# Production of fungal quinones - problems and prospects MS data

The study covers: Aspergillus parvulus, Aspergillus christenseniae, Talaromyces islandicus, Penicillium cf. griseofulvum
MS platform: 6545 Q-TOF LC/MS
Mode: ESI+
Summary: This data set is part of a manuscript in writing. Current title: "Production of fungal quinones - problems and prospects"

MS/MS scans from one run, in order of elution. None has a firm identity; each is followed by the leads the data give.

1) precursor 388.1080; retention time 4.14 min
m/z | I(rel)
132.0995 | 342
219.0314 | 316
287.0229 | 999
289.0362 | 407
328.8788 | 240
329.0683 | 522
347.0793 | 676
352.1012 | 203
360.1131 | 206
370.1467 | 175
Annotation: Ranked ion formulas (unconfirmed): C16H22NO8S+ (score 0.19, explains 64%). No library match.

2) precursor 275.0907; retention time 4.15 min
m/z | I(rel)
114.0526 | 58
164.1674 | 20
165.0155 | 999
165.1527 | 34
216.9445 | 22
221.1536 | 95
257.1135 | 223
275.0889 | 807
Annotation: Best ion formula, uncertain: C13H16NaO5+. A better scan would help confirm this. Estimated probability 0.66.
Assigned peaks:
275.0889 = C13H16NaO5+ precursor
165.0155 = C6H6NaO4+

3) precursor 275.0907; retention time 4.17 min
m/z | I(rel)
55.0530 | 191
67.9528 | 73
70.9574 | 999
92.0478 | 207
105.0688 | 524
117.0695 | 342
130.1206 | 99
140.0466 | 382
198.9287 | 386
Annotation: Best ion formula, uncertain: C13H16NaO5+. A better scan would help confirm this.

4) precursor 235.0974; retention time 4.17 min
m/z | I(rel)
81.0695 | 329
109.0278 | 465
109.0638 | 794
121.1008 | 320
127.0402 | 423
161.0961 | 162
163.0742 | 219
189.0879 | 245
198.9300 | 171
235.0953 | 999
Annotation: Ion C13H15O4+, likely [M+H]+ of C13H14O4; structure open. Estimated probability 0.72.
Assigned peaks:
235.0953 = C13H15O4+ precursor
163.0742 = C10H11O2+
161.0961 = C11H13O+
121.1008 = C9H13+
109.0638 = C7H9O+
109.0278 = C6H5O2+
81.0695 = C6H9+

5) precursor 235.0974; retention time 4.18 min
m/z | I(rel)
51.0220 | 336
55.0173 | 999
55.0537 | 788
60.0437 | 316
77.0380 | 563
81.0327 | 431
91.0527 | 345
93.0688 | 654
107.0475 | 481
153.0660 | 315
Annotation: Tentatively 2-phenyl-4,4a,8,8a-tetrahydropyrano[3,2-d][1,3]dioxin-8-ol, OC1C=COC2COC(c3ccccc3)OC12 (C13H14O4, [M+H]+). Estimated probability 0.54.
Assigned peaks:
93.0688 = C7H9+
81.0327 = C5H5O+
77.0380 = C6H5+
55.0537 = C4H7+
55.0173 = C3H3O+
51.0220 = C4H3+
Structure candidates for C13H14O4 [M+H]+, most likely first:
2-phenyl-4,4a,8,8a-tetrahydropyrano[3,2-d][1,3]dioxin-8-ol, OC1C=COC2COC(c3ccccc3)OC12 (0.54)
[6-(cyclohexa-1,3-dien-1-ylmethyl)-1,4-dioxin-2-yl] acetate, CC(=O)OC1=COC=C(CC2=CC=CCC2)O1 (0.10)
O=C(CO)C1=COC=C(CC2=CC=CCC2)O1 (0.09)
other (0.27)

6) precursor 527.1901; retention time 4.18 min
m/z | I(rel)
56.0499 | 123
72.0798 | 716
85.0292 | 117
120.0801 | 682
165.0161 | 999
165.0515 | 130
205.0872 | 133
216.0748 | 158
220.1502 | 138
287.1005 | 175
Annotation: Fragments with one fitting formula: 120.0801 C8H10N+, 85.0292 C4H5O2+, 72.0798 C4H10N+, 56.0499 C3H6N+. Formula: undetermined. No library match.

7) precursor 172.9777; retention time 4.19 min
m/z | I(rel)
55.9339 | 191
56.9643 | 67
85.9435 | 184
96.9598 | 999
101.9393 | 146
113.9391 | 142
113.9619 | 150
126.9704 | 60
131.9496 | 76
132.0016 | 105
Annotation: Reads as inorganic or metal-containing ion. Estimated probability 0.80.

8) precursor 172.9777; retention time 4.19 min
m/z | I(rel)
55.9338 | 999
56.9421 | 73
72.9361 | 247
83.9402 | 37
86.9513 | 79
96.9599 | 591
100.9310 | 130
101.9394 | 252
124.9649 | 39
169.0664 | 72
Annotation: Reads as inorganic or metal-containing ion. Estimated probability 0.80.

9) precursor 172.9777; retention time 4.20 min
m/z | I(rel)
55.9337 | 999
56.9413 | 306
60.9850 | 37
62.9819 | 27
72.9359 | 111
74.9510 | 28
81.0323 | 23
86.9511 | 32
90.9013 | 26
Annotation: Reads as inorganic or metal-containing ion. Estimated probability 0.80.

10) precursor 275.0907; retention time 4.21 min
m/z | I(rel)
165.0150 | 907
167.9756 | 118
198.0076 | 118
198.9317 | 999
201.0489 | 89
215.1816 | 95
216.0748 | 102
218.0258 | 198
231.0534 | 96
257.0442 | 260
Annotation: Best ion formula, uncertain: C13H16NaO5+. A better scan would help confirm this. Some main peaks are unassigned, so the spectrum may be mixed.

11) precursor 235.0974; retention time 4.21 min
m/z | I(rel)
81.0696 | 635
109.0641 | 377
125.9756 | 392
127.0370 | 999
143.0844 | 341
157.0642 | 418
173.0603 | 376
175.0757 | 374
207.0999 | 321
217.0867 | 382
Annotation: Ion C13H15O4+, likely [M+H]+ of C13H14O4; structure open. Estimated probability 0.71.
Assigned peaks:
207.0999 = C12H15O3+
175.0757 = C11H11O2+
157.0642 = C11H9O+
143.0844 = C11H11+
109.0641 = C7H9O+
81.0696 = C6H9+
Structure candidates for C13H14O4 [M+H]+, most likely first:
O=C1CC2(CO1)CC1OC2C2C3C=CC(O3)C12 (0.09)
Cc1cc(=O)c2c(o1)C1(CCCC1)CC(=O)O2 (0.04)
C=C1C(O)CC2Oc3cc(C)oc(=O)c3C12C (0.03)
C=C1C(=O)OC2CC(C)C3=CC(=O)OC3CC12 (0.03)
other (0.81)

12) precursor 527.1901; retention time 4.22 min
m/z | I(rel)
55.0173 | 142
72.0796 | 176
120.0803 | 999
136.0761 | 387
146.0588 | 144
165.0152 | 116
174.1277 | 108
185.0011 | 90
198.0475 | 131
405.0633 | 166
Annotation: Fragments with one fitting formula: 174.1277 C12H16N+, 136.0761 C8H10NO+, 120.0803 C8H10N+, 72.0796 C4H10N+, 55.0173 C3H3O+. Formula: undetermined. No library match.

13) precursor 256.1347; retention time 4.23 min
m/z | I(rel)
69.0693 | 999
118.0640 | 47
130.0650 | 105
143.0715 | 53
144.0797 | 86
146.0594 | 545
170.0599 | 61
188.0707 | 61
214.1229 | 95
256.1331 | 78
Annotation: Ion C16H18NO2+, likely [M+H]+ of C16H17NO2; structure open. Class: Indoles and derivatives. Estimated probability 0.84.
Assigned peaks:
256.1331 = C16H18NO2+ precursor
214.1229 = C14H16NO+
188.0707 = C11H10NO2+
170.0599 = C11H8NO+
146.0594 = C9H8NO+
144.0797 = C10H10N+
130.0650 = C9H8N+
118.0640 = C8H8N+
69.0693 = C5H9+
Structure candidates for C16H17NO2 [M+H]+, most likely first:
3-acetonylidene-7-prenylindolin-2-one, CC(=O)C=C1C(=O)Nc2c(CC=C(C)C)cccc21 (0.08)
3-[1-(3-methylbut-2-enyl)indol-3-yl]prop-2-enoic acid, CC(C)=CCn1cc(C=CC(=O)O)c2ccccc21 (0.07)
other (0.85)

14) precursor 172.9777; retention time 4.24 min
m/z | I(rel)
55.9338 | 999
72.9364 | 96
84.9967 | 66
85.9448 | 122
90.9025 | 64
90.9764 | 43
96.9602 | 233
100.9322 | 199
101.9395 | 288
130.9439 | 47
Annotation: Reads as inorganic or metal-containing ion. Estimated probability 0.80.

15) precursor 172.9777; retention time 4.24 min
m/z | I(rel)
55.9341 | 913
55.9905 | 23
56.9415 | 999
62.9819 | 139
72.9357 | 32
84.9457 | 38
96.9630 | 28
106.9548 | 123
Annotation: Reads as inorganic or metal-containing ion. Estimated probability 0.80.
